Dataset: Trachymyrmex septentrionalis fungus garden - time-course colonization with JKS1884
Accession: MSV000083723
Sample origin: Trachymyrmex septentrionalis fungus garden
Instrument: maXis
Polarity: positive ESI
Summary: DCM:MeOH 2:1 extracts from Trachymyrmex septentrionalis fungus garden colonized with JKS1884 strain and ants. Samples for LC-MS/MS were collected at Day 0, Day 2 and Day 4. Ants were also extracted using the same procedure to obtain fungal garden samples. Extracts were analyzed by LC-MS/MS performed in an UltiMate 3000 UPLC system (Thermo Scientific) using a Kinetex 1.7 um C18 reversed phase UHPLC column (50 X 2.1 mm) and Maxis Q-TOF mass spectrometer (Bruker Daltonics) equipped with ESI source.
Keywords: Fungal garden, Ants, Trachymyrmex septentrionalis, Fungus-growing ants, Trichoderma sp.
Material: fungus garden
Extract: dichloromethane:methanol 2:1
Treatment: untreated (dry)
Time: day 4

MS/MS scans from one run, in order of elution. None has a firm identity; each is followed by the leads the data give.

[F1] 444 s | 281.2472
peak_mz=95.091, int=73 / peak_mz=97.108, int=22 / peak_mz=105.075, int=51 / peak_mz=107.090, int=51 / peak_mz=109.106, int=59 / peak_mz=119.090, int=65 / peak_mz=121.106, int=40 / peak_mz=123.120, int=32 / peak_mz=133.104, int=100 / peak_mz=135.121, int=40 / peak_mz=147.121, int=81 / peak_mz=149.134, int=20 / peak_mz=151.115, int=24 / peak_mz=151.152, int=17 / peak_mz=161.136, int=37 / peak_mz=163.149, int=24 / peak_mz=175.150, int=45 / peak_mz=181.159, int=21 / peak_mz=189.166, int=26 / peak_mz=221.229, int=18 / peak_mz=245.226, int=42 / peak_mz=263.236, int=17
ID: Losses from the precursor: C2H4O2 to 221.229. Ion formula C18H33O2+; adduct and structure open. A better scan would help confirm this. Much of the strong signal is not assigned to this ion.

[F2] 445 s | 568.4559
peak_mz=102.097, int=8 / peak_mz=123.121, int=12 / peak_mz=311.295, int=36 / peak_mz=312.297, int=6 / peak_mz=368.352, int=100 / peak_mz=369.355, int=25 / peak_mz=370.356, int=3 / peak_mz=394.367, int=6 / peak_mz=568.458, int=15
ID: Tentative composition C33H62NO6+. A better scan would help confirm this.

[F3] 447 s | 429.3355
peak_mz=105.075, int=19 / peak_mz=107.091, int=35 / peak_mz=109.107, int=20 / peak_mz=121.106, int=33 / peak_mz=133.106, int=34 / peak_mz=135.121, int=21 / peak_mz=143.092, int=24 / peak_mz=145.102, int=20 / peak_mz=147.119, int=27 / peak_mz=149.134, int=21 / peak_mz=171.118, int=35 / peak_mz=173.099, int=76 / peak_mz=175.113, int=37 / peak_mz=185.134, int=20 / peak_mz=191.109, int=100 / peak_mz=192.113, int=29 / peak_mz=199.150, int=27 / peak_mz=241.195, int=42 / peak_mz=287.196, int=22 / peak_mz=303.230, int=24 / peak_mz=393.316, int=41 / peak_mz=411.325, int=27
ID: Losses from the precursor: 2 H2O to 393.316. Tentative composition C28H45O3+. This ion alone may not settle the call. Much of the strong signal is not assigned to this ion.

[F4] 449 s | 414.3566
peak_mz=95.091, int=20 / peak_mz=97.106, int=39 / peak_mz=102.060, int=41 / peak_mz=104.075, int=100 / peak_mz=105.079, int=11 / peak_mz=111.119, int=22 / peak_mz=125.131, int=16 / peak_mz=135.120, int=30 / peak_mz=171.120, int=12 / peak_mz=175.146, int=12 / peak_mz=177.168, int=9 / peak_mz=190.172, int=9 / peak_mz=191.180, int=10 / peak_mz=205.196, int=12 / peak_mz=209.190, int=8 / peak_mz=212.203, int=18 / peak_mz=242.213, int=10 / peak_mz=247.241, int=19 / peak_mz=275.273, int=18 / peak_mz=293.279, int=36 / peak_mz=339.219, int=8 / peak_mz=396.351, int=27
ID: Losses from the precursor: H2O to 396.351. Fragment formulas: 396.351 C24H46NO3+, 242.213 C14H28NO2+, 212.203 C13H26NO+, 205.196 C15H25+. Tentative composition C24H48NO4+. Much of the strong signal is not assigned to this ion.

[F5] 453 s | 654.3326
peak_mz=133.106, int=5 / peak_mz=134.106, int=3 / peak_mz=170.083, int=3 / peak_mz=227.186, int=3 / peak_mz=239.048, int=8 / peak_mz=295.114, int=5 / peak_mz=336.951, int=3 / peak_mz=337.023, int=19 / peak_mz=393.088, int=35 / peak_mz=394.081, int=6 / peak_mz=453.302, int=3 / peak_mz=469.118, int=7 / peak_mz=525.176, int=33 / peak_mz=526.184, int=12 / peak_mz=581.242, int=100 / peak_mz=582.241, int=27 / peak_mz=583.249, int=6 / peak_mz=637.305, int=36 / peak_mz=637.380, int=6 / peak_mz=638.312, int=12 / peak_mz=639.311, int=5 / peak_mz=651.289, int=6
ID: Tentative composition C33H54NO8P2+. A better scan would help confirm this. Estimated probability 0.76.

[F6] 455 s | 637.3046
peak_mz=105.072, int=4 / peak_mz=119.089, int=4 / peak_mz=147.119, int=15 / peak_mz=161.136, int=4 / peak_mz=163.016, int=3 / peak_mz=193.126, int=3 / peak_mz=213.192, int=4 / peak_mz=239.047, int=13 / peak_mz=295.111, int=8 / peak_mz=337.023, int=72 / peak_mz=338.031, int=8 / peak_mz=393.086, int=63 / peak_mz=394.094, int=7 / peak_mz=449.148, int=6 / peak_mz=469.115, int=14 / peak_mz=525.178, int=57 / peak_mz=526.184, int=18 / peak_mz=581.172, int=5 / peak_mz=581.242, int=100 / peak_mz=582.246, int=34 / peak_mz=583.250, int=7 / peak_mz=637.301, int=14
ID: Fragment formulas: 393.086 C15H23O8P2+, 295.111 C15H20O4P+, 147.119 C11H15+. Tentative composition C33H51O8P2+.

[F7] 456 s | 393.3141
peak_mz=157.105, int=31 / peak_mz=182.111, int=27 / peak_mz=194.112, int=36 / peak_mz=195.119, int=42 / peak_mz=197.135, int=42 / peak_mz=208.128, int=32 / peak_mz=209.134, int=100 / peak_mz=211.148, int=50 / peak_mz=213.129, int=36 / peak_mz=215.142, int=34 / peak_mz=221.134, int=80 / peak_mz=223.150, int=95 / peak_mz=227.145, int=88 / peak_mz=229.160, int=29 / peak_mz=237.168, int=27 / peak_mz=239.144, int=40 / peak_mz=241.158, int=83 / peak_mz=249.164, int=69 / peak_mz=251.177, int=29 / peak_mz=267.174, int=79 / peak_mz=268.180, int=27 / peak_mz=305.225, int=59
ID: Fragments: 227.145 C16H19O+, 223.150 C17H19+, 221.134 C17H17+, 209.134 C16H17+. Tentative composition C28H41O+. Estimated probability 0.80.

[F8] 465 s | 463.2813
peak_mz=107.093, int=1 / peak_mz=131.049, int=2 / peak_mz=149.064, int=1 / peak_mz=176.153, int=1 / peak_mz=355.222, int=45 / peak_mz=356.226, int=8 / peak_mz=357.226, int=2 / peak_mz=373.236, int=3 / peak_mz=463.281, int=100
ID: Tentative composition C28H40NaO4+. A better scan would help confirm this.

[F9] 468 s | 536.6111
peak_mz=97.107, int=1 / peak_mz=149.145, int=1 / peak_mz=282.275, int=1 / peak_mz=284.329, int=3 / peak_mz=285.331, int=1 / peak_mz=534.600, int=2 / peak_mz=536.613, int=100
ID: Tentative composition C37H78N+. A better scan would help confirm this.

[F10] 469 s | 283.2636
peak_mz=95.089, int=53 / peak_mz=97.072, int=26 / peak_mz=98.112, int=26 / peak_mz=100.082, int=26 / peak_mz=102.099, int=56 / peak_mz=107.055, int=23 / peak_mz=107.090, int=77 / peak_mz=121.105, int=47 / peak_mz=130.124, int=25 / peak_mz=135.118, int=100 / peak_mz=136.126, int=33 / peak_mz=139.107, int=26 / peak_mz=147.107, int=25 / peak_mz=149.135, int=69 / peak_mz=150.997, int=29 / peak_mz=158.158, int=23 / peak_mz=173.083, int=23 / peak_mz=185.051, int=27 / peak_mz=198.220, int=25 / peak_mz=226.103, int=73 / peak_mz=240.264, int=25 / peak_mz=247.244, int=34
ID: Losses from the precursor: 2 H2O to 247.244. Peaks explained: 247.244 C18H31+, 135.118 C10H15+. Tentative composition C18H35O2+. Much of the strong signal is not assigned to this ion.

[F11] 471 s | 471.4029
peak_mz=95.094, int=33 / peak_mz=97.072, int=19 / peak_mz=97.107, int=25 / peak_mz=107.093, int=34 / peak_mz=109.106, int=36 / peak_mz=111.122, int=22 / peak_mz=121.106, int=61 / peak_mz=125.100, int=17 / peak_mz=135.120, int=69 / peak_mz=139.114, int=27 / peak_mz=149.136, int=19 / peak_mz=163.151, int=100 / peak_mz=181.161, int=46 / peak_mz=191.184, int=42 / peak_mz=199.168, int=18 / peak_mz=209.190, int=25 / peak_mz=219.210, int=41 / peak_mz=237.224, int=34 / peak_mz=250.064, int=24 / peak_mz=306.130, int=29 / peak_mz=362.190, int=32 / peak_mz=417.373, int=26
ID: Losses from the precursor: 3 H2O to 417.373. Main product ions: 417.373 C28H49O2+, 237.224 C16H29O+, 219.210 C16H27+, 209.190 C14H25O+. Ion formula C28H55O5+; adduct and structure open. Much of the strong signal is not assigned to this ion.

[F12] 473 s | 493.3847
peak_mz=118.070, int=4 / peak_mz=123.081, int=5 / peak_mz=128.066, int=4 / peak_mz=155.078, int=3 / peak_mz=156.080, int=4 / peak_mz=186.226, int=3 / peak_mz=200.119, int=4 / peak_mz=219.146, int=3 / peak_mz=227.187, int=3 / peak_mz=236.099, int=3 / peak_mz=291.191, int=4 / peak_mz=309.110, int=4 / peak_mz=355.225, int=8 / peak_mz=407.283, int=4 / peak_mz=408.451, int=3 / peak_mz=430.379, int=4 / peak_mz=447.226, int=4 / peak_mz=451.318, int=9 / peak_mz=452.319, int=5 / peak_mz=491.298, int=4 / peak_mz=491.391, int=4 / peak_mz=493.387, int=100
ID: Ion formula C28H54NaO5+; adduct and structure open. This ion alone may not settle the call.

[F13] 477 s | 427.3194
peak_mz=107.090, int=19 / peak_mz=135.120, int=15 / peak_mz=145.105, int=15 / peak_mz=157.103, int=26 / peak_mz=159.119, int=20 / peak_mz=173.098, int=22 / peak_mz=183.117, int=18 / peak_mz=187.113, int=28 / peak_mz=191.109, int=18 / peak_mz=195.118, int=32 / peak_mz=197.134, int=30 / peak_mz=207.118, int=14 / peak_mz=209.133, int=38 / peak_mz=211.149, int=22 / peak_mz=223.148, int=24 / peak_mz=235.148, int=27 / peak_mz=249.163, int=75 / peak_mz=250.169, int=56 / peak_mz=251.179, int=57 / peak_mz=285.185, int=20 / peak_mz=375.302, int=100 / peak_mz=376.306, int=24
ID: Ion formula C28H43O3+; adduct and structure open. A better scan would help confirm this.

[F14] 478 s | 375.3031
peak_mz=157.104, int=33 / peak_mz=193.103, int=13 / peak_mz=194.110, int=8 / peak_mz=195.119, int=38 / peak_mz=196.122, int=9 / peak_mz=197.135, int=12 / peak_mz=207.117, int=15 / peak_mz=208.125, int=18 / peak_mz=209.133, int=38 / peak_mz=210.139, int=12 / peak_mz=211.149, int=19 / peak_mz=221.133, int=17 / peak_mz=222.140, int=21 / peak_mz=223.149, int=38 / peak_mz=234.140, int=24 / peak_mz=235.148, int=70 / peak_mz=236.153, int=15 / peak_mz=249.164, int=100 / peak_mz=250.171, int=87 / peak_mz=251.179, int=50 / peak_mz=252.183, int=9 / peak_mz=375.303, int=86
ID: Formula candidates: C28H39+, score 0.76; C20H43N2O2S+, score 0.11. If C28H39+: fragments: 251.179 C19H23+, 249.164 C19H21+, 235.148 C18H19+, 223.149 C17H19+.

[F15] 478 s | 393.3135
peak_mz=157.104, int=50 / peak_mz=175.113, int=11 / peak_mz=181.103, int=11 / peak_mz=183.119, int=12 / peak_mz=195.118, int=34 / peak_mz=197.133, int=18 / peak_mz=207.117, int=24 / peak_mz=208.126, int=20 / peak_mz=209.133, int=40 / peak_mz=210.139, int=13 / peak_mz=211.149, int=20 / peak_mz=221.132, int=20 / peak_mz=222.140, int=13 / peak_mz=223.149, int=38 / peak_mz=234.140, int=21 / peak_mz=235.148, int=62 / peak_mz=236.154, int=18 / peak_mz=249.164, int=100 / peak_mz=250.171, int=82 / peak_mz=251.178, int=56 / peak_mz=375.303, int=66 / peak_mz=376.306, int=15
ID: Fragment formulas: 249.164 C19H21+, 235.148 C18H19+, 223.149 C17H19+, 209.133 C16H17+, 207.117 C16H15+, 195.118 C15H15+. Tentative composition C28H41O+. Estimated probability 0.86.

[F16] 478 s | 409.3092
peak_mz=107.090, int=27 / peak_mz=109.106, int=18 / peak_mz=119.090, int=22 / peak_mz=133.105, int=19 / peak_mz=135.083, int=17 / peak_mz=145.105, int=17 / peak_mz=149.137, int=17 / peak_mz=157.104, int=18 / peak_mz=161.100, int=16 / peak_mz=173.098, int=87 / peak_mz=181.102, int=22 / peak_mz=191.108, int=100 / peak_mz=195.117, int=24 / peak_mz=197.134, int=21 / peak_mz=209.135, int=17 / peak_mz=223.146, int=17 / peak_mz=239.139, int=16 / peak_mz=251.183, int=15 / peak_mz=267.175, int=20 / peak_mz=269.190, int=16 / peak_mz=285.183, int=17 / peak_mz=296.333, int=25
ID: Tentative composition C28H41O2+. A better scan would help confirm this.

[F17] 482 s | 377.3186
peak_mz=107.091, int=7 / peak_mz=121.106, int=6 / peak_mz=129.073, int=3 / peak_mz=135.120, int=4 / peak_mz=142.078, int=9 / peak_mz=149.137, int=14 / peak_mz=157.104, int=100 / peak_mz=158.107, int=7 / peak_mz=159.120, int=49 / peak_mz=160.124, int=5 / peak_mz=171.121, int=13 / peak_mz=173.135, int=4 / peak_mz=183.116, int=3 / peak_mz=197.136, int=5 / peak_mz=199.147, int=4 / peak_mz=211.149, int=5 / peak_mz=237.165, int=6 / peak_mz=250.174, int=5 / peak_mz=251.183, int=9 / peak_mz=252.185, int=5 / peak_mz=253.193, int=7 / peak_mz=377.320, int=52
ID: Tentative composition C28H41+. A better scan would help confirm this. Much of the strong signal is not assigned to this ion.

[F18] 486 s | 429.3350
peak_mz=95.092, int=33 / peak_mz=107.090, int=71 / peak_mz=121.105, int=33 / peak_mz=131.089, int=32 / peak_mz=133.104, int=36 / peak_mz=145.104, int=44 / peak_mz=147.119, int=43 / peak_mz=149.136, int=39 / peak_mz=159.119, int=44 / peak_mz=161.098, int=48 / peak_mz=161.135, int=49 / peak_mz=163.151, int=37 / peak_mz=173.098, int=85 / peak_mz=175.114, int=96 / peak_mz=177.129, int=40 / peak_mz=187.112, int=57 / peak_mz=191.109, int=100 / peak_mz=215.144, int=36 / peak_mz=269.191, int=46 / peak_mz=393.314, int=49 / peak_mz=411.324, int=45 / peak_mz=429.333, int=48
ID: Not annotated.

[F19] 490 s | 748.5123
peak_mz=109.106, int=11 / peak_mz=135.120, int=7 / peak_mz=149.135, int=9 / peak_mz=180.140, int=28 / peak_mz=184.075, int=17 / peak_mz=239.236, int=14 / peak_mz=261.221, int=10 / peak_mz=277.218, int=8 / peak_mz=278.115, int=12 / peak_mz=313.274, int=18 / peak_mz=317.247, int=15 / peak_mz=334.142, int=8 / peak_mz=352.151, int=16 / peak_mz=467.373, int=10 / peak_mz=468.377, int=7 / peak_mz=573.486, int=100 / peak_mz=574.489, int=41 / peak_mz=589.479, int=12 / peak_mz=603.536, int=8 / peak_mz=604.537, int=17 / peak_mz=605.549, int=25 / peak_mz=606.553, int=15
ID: Peaks explained: 313.274 C19H37O3+, 180.140 C11H18NO+. Tentative composition C39H75NO10P+. Estimated probability 0.55.

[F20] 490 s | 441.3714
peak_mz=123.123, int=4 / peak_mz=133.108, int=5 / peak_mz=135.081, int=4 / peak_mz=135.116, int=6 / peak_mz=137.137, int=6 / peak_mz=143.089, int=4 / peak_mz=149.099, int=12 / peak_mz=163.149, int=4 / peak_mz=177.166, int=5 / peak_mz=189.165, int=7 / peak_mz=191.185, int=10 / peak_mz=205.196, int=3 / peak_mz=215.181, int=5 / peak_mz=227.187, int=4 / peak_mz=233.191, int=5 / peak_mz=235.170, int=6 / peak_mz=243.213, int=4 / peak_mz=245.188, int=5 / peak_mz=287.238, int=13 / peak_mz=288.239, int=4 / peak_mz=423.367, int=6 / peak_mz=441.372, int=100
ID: Fragment formulas: 423.367 C30H47O+, 287.238 C20H31O+, 235.170 C15H23O2+, 189.165 C14H21+. C30H49O2+; most likely C30H48O2 as [M+H]+. No structure assigned.

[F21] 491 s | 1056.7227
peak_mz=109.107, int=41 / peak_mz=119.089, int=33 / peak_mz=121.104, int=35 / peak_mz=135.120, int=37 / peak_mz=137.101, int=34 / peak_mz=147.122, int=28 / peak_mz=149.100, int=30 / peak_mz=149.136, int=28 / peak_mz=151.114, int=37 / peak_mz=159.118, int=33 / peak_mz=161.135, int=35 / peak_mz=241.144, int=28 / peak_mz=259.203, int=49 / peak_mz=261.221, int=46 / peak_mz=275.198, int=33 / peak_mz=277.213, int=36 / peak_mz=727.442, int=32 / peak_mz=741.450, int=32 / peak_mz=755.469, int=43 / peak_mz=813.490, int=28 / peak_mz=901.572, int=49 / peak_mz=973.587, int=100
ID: Fragments with one fitting formula: 159.118 C12H15+.

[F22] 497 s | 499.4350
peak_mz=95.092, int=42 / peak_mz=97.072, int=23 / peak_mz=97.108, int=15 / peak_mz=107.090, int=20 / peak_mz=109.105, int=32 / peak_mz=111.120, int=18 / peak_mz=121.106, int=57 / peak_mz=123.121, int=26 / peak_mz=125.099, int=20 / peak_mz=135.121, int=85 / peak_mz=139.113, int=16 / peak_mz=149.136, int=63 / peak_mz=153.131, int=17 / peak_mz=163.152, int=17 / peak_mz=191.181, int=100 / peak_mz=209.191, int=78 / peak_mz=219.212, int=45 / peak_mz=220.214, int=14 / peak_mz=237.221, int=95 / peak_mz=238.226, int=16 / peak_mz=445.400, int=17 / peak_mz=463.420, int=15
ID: Fragments with one fitting formula: 139.113 C9H15O+.
